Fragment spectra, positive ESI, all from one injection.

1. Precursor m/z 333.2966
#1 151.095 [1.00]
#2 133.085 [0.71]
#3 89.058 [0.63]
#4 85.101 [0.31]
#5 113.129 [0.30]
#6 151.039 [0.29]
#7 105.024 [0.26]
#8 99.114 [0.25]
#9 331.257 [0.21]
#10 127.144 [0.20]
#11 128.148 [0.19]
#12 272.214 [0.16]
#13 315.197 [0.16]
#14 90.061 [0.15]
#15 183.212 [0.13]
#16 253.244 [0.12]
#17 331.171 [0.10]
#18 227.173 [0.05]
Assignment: Fragments with one fitting formula: 89.058 C4H9O2+, 85.101 C6H13+. Ranked ion formulas (unconfirmed): C19H41O4+ 0.20. tR 399 s.

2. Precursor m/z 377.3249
#1 377.325 [1.00] "C21H45O5+ (precursor)"
#2 195.122 [0.95] "C8H19O5+"
#3 89.060 [0.23]
#4 133.087 [0.21]
#5 196.117 [0.11]
#6 127.148 [0.10] "C9H19+"
#7 177.115 [0.09]
#8 99.119 [0.09]
#9 133.070 [0.09]
#10 113.121 [0.06]
#11 133.039 [0.05]
#12 85.103 [0.05] "C6H13+"
#13 97.104 [0.04]
#14 151.092 [0.04]
#15 127.170 [0.04]
#16 134.076 [0.04]
#17 141.159 [0.04]
#18 375.330 [0.04]
Assignment: Likely formula C21H44O5 ([M+H]+, ion C21H45O5+). This scan alone may not settle the call. tR 398 s.
Possible structures for C21H44O5 [M+H]+ (probability): 2-[2-[2-(2-tridecoxyethoxy)ethoxy]ethoxy]ethanol, CCCCCCCCCCCCCOCCOCCOCCOCCO 31%; 2-[2-[2-(2-tridecan-6-yloxyethoxy)ethoxy]ethoxy]ethanol, CCCCCCCC(CCCCC)OCCOCCOCCOCCO 5%; 2-[2-[2-(2-tridecan-7-yloxyethoxy)ethoxy]ethoxy]ethanol, CCCCCCC(CCCCCC)OCCOCCOCCOCCO 5%; 2-[2-[2-(2-tridecan-5-yloxyethoxy)ethoxy]ethoxy]ethanol, CCCCCCCCC(CCCC)OCCOCCOCCOCCO 3%; 1-[2-[2-[2-(2-pentoxyethoxy)ethoxy]ethoxy]ethoxy]octane, CCCCCCCCOCCOCCOCCOCCOCCCCC 3%; not listed 53%

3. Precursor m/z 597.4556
#1 597.457 [1.00] "C31H65O10+ (precursor)"
#2 133.087 [0.59] "C6H13O3+"
#3 177.111 [0.41] "C8H17O4+"
#4 221.139 [0.25] "C10H21O5+"
#5 415.256 [0.22] "C18H39O10+"
#6 271.263 [0.21] "C17H35O2+"
#7 283.167 [0.16] "C19H23O2+"
#8 227.238 [0.15] "C15H31O+"
#9 117.088 [0.14]
#10 113.129 [0.12]
#11 183.212 [0.10] "C13H27+"
#12 315.289 [0.09] "C19H39O3+"
#13 89.061 [0.08] "C4H9O2+"
#14 228.250 [0.08]
#15 239.142 [0.08] "C17H19O+"
#16 353.226 [0.08]
#17 127.151 [0.07]
#18 265.158 [0.07] "C19H21O+"
Assignment: Ion formula probably C31H65O10+. tR 397 s.
Possible structures for C31H64O10 [M+H]+ (probability): CCCCCCCCCCCCCOCCOCCOCCOCCOCCOCCOCCOCCOCCO 20%; CC(C)CCCCCCCCCCOCCOCCOCCOCCOCCOCCOCCOCCOCCO 5%; CCCCCCCC(CCCCC)OCCOCCOCCOCCOCCOCCOCCOCCOCCO 3%; not listed 72%

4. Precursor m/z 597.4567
#1 597.456 [1.00] "C31H65O10+ (precursor)"
#2 133.085 [0.48] "C6H13O3+"
#3 177.112 [0.38] "C8H17O4+"
#4 315.292 [0.30] "C19H39O3+"
#5 415.225 [0.17]
#6 221.139 [0.17] "C10H21O5+"
#7 415.244 [0.16]
#8 271.268 [0.13]
#9 183.208 [0.11]
#10 416.261 [0.10]
#11 283.173 [0.08] "C12H27O7+"
#12 127.143 [0.07]
#13 89.055 [0.07]
#14 265.163 [0.07] "C12H25O6+"
#15 327.208 [0.06]
#16 113.133 [0.06] "C8H17+"
#17 117.095 [0.06]
#18 223.127 [0.06]
Assignment: Ion formula probably C31H65O10+. Likely class: Organooxygen compounds. tR 401 s.
Possible structures for C31H64O10 [M+H]+ (probability): CCCCCCCCCCCCCOCCOCCOCCOCCOCCOCCOCCOCCOCCO 15%; CCCCCCCC(CCCCC)OCCOCCOCCOCCOCCOCCOCCOCCOCCO 6%; COCCCCCCC(OC)C(CCCCCCCCOCCOCCOCCOCCOCCOCCO)OC 5%; CCCCCCCCCCCCCCCOC(O)COCCOCCOCCOCCOCCOCCOCCO 4%; CC(C)CCCCCCCCCCOCCOCCOCCOCCOCCOCCOCCOCCOCCO 3%; not listed 67%

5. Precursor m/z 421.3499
#1 421.348 [1.00]
#2 239.148 [0.75] "C10H23O6+"
#3 133.085 [0.18]
#4 177.111 [0.17]
#5 89.060 [0.15]
#6 239.114 [0.15]
#7 85.101 [0.09] "C6H13+"
#8 221.138 [0.08]
#9 271.250 [0.07]
#10 113.134 [0.06] "C8H17+"
#11 178.115 [0.06]
#12 227.229 [0.05]
#13 232.105 [0.05]
#14 316.286 [0.05]
#15 151.088 [0.04]
#16 149.093 [0.04]
#17 111.070 [0.04]
#18 237.049 [0.04]
Assignment: Likely formula C23H48O6 ([M+H]+, ion C23H49O6+). This scan alone may not settle the call. tR 398 s.
Possible structures for C23H48O6 [M+H]+ (probability): 2-[2-[2-[2-(2-tridecoxyethoxy)ethoxy]ethoxy]ethoxy]ethanol, CCCCCCCCCCCCCOCCOCCOCCOCCOCCO 30%; CCCCCCCOCCOCCOCCOCCOCCOCCCCCC 6%; CCCCCCCCOCCOCCOCCOCCOCCOCCCCC 5%; CCCCCCCC(CCCCC)OCCOCCOCCOCCOCCO 3%; CCCCCCCCC(CCCC)OCCOCCOCCOCCOCCO 3%; not listed 53%

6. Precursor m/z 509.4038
#1 509.403 [1.00] "C27H57O8+ (precursor)"
#2 133.086 [0.86]
#3 327.196 [0.85]
#4 177.112 [0.54]
#5 315.294 [0.23]
#6 89.059 [0.16]
#7 271.262 [0.16] "C17H35O2+"
#8 227.228 [0.11]
#9 328.209 [0.09]
#10 272.277 [0.09]
#11 178.115 [0.09]
#12 221.138 [0.08]
#13 239.142 [0.08]
#14 283.173 [0.08] "C12H27O7+"
#15 111.121 [0.07]
#16 283.137 [0.07] "C11H23O8+"
#17 335.254 [0.07]
#18 480.188 [0.07]
Assignment: Ion formula probably C27H57O8+. This scan alone may not settle the call. tR 400 s.
Possible structures for C27H56O8 [M+H]+ (probability): CCCCCCCOCCOCCOCCOCCOCCOCCOCCOCCCCCC 6%; CCCCCCCCOCCOCCOCCOCCOCCOCCOCCOCCCCC 4%; CCCCCCCCCCCCCOCCOCCOCCOCCOCCOCCOCCO 3%; CCCCCCCCC(CCCC)OCCOCCOCCOCCOCCOCCOCCO 3%; CCCCCCCC(CCCCC)OCCOCCOCCOCCOCCOCCOCCO 3%; not listed 81%

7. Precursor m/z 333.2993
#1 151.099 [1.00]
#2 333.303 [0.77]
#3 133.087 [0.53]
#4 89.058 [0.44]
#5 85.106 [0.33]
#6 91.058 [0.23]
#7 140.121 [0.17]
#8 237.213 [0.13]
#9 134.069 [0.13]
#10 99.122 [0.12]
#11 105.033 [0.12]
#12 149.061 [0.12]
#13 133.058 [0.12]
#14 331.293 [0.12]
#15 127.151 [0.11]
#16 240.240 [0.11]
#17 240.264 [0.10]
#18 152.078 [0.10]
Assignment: Likely formula C19H40O4 ([M+H]+, ion C19H41O4+). tR 401 s.

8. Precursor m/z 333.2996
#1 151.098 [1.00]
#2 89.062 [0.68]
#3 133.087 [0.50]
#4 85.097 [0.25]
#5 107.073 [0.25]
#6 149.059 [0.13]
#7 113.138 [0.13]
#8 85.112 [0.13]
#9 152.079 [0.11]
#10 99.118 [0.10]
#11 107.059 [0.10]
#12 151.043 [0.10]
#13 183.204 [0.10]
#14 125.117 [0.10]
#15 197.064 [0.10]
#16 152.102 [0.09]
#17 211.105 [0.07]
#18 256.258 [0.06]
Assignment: Ion formula probably C19H41O4+. This scan alone may not settle the call. tR 400 s.

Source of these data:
Source: Homo sapiens
Acquired on: maXis
Sample metadata: treatment: decomposition of donor body outdoors; extract: 80% methanol; method: reverse phase C18, positive ESI, maXis II; material: skin swab; clinical group: deceased
Data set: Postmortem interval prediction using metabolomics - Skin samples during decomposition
